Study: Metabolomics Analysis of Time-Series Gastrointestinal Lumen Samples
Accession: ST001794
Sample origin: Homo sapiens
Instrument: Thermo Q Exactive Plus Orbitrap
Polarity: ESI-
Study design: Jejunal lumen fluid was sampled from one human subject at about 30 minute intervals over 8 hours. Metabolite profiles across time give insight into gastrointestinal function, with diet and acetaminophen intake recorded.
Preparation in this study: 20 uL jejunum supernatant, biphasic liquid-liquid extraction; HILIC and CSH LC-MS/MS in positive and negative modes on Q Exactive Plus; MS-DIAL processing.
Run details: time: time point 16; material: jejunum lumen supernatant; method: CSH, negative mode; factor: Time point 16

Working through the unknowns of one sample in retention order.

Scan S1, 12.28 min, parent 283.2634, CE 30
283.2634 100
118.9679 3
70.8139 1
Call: The ion is C18H35O2-. A better scan would help confirm this.

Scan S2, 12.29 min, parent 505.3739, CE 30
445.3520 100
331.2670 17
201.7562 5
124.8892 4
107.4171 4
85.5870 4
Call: Tentative composition C27H53O8-.
Peaks: 445.3520 C25H49O6- (C2H4O2 lost)

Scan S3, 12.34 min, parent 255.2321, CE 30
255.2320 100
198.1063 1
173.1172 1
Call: Tentative composition C16H31O2-. A better scan would help confirm this.

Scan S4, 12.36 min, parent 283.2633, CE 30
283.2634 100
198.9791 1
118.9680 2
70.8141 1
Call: The ion is C18H35O2-. A better scan would help confirm this.

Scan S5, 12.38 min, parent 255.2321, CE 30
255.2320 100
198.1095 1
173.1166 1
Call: Tentative composition C16H31O2-. A better scan would help confirm this.

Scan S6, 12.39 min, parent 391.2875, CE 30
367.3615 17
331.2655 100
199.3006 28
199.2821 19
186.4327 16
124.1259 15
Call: Tentative composition C21H43O4S-.
Peaks: 331.2655 C19H39O2S- (C2H4O2 lost)

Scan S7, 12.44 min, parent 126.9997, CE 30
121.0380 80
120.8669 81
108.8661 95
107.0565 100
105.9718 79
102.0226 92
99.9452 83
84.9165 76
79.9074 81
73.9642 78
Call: Reads as inorganic or metal-containing ion.

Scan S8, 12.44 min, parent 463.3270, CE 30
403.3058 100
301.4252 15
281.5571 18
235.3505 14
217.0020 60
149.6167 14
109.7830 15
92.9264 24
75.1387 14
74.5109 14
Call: Tentative composition C24H47O8-. A better scan would help confirm this. Much of the strong signal is not assigned to this ion.
